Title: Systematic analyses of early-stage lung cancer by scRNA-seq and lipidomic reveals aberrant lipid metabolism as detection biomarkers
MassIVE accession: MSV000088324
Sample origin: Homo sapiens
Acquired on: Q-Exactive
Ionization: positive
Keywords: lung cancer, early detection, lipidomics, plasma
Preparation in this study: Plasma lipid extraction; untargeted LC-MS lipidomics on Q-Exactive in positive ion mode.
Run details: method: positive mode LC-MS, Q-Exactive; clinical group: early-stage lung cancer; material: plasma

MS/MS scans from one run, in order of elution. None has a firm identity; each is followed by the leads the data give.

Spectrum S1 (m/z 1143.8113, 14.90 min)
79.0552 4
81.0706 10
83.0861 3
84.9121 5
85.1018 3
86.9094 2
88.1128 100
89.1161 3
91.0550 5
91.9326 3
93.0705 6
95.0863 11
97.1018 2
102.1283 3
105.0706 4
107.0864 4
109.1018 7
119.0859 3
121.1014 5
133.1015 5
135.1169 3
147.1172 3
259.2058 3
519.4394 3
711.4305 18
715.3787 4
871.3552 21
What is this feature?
Low-mass fragments fit 133.1015 C10H13+, 121.1014 C9H13+, 109.1018 C8H13+, 95.0863 C7H11+, 93.0705 C7H9+, 88.1128 C5H14N+, 81.0706 C6H9+.

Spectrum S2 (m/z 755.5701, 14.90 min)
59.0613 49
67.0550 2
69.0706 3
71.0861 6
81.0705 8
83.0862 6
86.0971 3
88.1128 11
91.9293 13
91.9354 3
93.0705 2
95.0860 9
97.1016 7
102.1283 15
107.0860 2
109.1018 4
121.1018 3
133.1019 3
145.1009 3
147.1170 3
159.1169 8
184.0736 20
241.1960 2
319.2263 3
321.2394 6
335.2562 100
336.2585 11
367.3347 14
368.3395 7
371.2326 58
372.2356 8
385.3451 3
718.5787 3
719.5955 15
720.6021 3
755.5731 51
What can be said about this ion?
Neutral losses: HCl to 719.5955. Low-mass fragments fit 102.1283 C6H16N+, 97.1016 C7H13+, 95.0860 C7H11+, 88.1128 C5H14N+, 83.0862 C6H11+, 81.0705 C6H9+, 71.0861 C5H11+, 59.0613 C2H7N2+. Tentative formulas, best first: C42H80N2O7P+, score 0.18.

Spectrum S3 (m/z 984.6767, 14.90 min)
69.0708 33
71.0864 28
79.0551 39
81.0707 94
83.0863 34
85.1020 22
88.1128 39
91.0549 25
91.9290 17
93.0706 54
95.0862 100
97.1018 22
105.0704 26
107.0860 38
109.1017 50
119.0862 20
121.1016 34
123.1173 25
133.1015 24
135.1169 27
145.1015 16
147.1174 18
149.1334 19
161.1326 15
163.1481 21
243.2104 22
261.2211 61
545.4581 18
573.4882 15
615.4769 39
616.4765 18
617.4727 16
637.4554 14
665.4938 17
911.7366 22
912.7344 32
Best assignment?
Low-mass fragments fit 149.1334 C11H17+, 147.1174 C11H15+, 145.1015 C11H13+, 133.1015 C10H13+, 123.1173 C9H15+, 121.1016 C9H13+, 119.0862 C9H11+, 109.1017 C8H13+, 107.0860 C8H11+, 105.0704 C8H9+, 97.1018 C7H13+, 95.0862 C7H11+, 93.0706 C7H9+, 91.0549 C7H7+, 88.1128 C5H14N+, 85.1020 C6H13+, 83.0863 C6H11+, 81.0707 C6H9+, 79.0551 C6H7+, 71.0864 C5H11+, 69.0708 C5H9+.

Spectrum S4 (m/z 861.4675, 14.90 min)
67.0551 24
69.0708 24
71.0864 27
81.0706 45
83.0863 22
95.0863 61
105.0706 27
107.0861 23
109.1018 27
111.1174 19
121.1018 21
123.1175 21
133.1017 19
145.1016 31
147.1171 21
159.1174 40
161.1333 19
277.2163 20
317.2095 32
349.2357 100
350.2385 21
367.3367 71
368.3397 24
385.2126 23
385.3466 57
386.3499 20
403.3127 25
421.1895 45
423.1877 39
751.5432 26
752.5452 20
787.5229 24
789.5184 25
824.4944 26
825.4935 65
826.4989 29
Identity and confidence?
Neutral losses: HCl to 825.4935. Low-mass fragments fit 161.1333 C12H17+, 159.1174 C12H15+, 147.1171 C11H15+, 145.1016 C11H13+, 133.1017 C10H13+, 123.1175 C9H15+, 121.1018 C9H13+, 111.1174 C8H15+, 109.1018 C8H13+, 107.0861 C8H11+, 105.0706 C8H9+, 95.0863 C7H11+, 83.0863 C6H11+, 81.0706 C6H9+, 71.0864 C5H11+, 69.0708 C5H9+, 67.0551 C5H7+.

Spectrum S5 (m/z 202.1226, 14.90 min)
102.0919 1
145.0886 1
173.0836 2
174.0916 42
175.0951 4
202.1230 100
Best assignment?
Tentatively 6-ethoxy-2,4-dimethylquinoline, CCOc1ccc2nc(C)cc(C)c2c1 (C13H15NO, [M+H]+). Confidence 0.66.
Peak assignments: m/z 174.0916 C11H12NO+; m/z 202.1230 precursor
Candidates for C13H15NO [M+H]+, with the chance of each: 6-ethoxy-2,4-dimethylquinoline, CCOc1ccc2nc(C)cc(C)c2c1 0.66; none of these 0.34

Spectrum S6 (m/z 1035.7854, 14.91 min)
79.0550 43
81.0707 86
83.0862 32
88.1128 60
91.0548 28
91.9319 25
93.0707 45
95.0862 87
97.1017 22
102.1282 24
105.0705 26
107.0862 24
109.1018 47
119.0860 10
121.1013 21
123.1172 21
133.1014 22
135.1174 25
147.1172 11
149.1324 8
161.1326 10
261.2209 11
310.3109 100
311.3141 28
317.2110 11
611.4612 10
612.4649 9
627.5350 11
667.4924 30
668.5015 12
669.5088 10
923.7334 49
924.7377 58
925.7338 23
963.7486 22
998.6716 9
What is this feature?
Low-mass fragments fit 147.1172 C11H15+, 135.1174 C10H15+, 133.1014 C10H13+, 123.1172 C9H15+, 121.1013 C9H13+, 119.0860 C9H11+, 109.1018 C8H13+, 107.0862 C8H11+, 105.0705 C8H9+, 102.1282 C6H16N+, 97.1017 C7H13+, 95.0862 C7H11+, 93.0707 C7H9+, 91.0548 C7H7+, 88.1128 C5H14N+, 83.0862 C6H11+, 81.0707 C6H9+, 79.0550 C6H7+.

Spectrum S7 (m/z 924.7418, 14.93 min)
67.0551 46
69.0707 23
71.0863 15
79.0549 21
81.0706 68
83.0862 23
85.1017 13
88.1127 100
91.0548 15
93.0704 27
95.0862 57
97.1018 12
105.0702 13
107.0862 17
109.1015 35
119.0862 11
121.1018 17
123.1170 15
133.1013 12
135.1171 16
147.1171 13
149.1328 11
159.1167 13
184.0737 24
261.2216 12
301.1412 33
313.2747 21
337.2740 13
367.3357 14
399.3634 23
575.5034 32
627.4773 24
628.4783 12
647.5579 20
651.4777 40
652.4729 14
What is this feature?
Low-mass fragments fit 149.1328 C11H17+, 147.1171 C11H15+, 135.1171 C10H15+, 133.1013 C10H13+, 123.1170 C9H15+, 121.1018 C9H13+, 119.0862 C9H11+, 109.1015 C8H13+, 107.0862 C8H11+, 105.0702 C8H9+, 97.1018 C7H13+, 95.0862 C7H11+, 93.0704 C7H9+, 91.0548 C7H7+, 88.1127 C5H14N+, 85.1017 C6H13+, 83.0862 C6H11+, 81.0706 C6H9+, 79.0549 C6H7+, 71.0863 C5H11+, 69.0707 C5H9+, 67.0551 C5H7+.

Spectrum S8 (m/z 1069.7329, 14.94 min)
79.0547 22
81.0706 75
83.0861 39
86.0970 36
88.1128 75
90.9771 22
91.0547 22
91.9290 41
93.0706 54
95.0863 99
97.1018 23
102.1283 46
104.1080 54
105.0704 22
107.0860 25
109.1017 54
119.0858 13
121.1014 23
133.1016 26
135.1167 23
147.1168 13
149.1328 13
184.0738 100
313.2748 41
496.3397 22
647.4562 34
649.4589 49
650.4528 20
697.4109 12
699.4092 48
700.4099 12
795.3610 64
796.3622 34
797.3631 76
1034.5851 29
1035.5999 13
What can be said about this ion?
Low-mass fragments fit 149.1328 C11H17+, 133.1016 C10H13+, 121.1014 C9H13+, 119.0858 C9H11+, 109.1017 C8H13+, 107.0860 C8H11+, 105.0704 C8H9+, 104.1080 C5H14NO+, 102.1283 C6H16N+, 97.1018 C7H13+, 95.0863 C7H11+, 93.0706 C7H9+, 91.0547 C7H7+, 88.1128 C5H14N+, 86.0970 C5H12N+, 83.0861 C6H11+, 81.0706 C6H9+, 79.0547 C6H7+.

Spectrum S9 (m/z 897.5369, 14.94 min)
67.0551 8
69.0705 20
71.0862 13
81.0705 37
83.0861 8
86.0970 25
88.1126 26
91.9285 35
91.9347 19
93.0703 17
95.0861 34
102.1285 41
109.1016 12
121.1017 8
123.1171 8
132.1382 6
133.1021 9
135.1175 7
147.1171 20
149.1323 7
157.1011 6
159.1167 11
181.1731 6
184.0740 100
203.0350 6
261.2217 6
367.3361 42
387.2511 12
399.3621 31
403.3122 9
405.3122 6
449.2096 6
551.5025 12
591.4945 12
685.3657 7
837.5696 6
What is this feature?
Low-mass fragments fit 147.1171 C11H15+, 135.1175 C10H15+, 133.1021 C10H13+, 132.1382 C7H18NO+, 123.1171 C9H15+, 121.1017 C9H13+, 109.1016 C8H13+, 102.1285 C6H16N+, 95.0861 C7H11+, 93.0703 C7H9+, 88.1126 C5H14N+, 86.0970 C5H12N+, 83.0861 C6H11+, 81.0705 C6H9+, 71.0862 C5H11+, 69.0705 C5H9+, 67.0551 C5H7+.

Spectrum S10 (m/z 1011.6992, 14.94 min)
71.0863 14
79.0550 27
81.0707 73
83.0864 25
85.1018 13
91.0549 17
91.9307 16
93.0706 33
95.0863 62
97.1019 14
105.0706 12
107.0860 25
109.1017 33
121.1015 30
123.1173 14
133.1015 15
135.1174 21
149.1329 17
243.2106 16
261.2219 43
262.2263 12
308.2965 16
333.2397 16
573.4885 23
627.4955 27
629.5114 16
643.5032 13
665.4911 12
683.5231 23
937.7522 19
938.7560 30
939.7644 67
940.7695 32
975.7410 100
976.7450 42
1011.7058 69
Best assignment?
Low-mass fragments fit 149.1329 C11H17+, 135.1174 C10H15+, 133.1015 C10H13+, 123.1173 C9H15+, 121.1015 C9H13+, 109.1017 C8H13+, 107.0860 C8H11+, 105.0706 C8H9+, 97.1019 C7H13+, 95.0863 C7H11+, 93.0706 C7H9+, 91.0549 C7H7+, 85.1018 C6H13+, 83.0864 C6H11+, 81.0707 C6H9+, 79.0550 C6H7+, 71.0863 C5H11+.

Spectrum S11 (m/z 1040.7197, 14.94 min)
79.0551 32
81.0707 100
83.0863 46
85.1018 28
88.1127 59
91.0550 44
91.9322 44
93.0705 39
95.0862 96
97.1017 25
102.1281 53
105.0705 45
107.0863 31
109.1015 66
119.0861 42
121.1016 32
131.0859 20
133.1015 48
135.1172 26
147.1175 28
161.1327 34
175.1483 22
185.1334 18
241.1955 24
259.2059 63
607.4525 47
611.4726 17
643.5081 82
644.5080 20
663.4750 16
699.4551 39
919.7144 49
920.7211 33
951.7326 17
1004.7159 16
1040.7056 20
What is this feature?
Low-mass fragments fit 147.1175 C11H15+, 135.1172 C10H15+, 133.1015 C10H13+, 131.0859 C10H11+, 121.1016 C9H13+, 119.0861 C9H11+, 109.1015 C8H13+, 107.0863 C8H11+, 105.0705 C8H9+, 102.1281 C6H16N+, 97.1017 C7H13+, 95.0862 C7H11+, 93.0705 C7H9+, 91.0550 C7H7+, 88.1127 C5H14N+, 85.1018 C6H13+, 83.0863 C6H11+, 81.0707 C6H9+, 79.0551 C6H7+.

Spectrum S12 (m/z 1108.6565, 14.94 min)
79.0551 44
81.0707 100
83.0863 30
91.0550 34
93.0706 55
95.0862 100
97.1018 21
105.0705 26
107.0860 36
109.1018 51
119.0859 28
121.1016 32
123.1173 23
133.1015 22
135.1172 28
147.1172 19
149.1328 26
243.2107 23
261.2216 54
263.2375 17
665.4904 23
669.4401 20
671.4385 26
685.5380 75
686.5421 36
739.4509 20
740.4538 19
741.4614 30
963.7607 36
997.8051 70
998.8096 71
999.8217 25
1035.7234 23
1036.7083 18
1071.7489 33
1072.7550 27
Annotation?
Low-mass fragments fit 149.1328 C11H17+, 147.1172 C11H15+, 135.1172 C10H15+, 133.1015 C10H13+, 123.1173 C9H15+, 121.1016 C9H13+, 119.0859 C9H11+, 109.1018 C8H13+, 107.0860 C8H11+, 105.0705 C8H9+, 97.1018 C7H13+, 95.0862 C7H11+, 93.0706 C7H9+, 91.0550 C7H7+, 83.0863 C6H11+, 81.0707 C6H9+, 79.0551 C6H7+.

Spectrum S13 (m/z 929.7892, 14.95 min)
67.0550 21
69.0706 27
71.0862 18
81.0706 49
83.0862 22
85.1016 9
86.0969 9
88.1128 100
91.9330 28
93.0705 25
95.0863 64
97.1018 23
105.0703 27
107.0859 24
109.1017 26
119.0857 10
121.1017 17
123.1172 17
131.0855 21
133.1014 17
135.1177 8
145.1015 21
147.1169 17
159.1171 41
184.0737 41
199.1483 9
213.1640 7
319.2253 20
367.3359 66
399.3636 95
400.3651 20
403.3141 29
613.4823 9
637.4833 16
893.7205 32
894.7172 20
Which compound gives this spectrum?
Low-mass fragments fit 159.1171 C12H15+, 145.1015 C11H13+, 135.1177 C10H15+, 133.1014 C10H13+, 123.1172 C9H15+, 121.1017 C9H13+, 119.0857 C9H11+, 109.1017 C8H13+, 107.0859 C8H11+, 105.0703 C8H9+, 97.1018 C7H13+, 95.0863 C7H11+, 93.0705 C7H9+, 88.1128 C5H14N+, 86.0969 C5H12N+, 85.1016 C6H13+, 83.0862 C6H11+, 81.0706 C6H9+, 71.0862 C5H11+, 69.0706 C5H9+, 67.0550 C5H7+.

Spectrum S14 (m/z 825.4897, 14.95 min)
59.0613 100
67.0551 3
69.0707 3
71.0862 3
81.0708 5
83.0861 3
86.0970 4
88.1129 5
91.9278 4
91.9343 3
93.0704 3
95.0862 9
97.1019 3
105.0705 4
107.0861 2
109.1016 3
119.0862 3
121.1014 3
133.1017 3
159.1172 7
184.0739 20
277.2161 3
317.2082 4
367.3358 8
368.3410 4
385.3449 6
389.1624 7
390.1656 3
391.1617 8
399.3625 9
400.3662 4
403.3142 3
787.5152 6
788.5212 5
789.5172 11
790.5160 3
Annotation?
Neutral losses: HCl to 789.5172. Low-mass fragments fit 159.1172 C12H15+, 95.0862 C7H11+, 59.0613 C2H7N2+.

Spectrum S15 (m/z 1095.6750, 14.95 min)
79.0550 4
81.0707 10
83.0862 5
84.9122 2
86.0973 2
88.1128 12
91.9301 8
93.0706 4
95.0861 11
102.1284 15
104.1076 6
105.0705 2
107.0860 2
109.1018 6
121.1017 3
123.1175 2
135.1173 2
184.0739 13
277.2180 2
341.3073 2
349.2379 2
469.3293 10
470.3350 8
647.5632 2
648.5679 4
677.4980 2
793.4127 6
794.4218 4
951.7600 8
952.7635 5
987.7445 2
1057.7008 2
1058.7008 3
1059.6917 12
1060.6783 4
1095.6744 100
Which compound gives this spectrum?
Low-mass fragments fit 135.1173 C10H15+, 123.1175 C9H15+, 121.1017 C9H13+, 109.1018 C8H13+, 107.0860 C8H11+, 105.0705 C8H9+, 104.1076 C5H14NO+, 102.1284 C6H16N+, 95.0861 C7H11+, 93.0706 C7H9+, 88.1128 C5H14N+, 86.0973 C5H12N+, 83.0862 C6H11+, 81.0707 C6H9+, 79.0550 C6H7+.

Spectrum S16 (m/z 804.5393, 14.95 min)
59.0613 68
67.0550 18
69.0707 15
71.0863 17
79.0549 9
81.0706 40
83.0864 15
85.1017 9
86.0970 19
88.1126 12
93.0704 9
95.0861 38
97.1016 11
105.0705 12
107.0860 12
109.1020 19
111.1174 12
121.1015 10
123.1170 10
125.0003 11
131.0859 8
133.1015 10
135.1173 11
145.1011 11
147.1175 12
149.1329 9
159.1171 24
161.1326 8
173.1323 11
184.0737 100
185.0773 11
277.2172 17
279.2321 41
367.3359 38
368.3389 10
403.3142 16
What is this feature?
Ion formula probably C42H79NO11P+. This scan alone may not settle the call. Confidence 0.69.
Peak assignments: m/z 67.0550 C5H7+; m/z 69.0707 C5H9+; m/z 71.0863 C5H11+; m/z 79.0549 C6H7+; m/z 81.0706 C6H9+; m/z 83.0864 C6H11+; m/z 85.1017 C6H13+; m/z 86.0970 C5H12N+; m/z 88.1126 C5H14N+; m/z 93.0704 C7H9+; m/z 95.0861 C7H11+; m/z 97.1016 C7H13+; m/z 105.0705 C8H9+; m/z 107.0860 C8H11+; m/z 109.1020 C8H13+; m/z 111.1174 C8H15+; m/z 121.1015 C9H13+; m/z 123.1170 C9H15+; m/z 125.0003 C2H6O4P+; m/z 131.0859 C10H11+; m/z 133.1015 C10H13+; m/z 135.1173 C10H15+; m/z 145.1011 C11H13+; m/z 147.1175 C11H15+; m/z 149.1329 C11H17+; m/z 159.1171 C12H15+; m/z 161.1326 C12H17+; m/z 173.1323 C13H17+; m/z 184.0737 C5H15NO4P+; m/z 277.2172 C18H29O2+; m/z 279.2321 C18H31O2+; m/z 367.3359 C27H43+
Candidates for C42H78NO11P [M+H]+, with the chance of each: CCCCC=CCCCCCCCC(=O)OC(COC(=O)CCCCCCC1C(O)CC(O)C1C=CC(O)CCCCC)COP(=O)([O-])OCC[N+](C)(C)C 0.09; CCCCC=CCCCCCCCC(=O)OCC(COP(=O)([O-])OCC[N+](C)(C)C)OC(=O)CCCCCCC1C(O)CC(O)C1C=CC(O)CCCCC 0.07; none of these 0.84
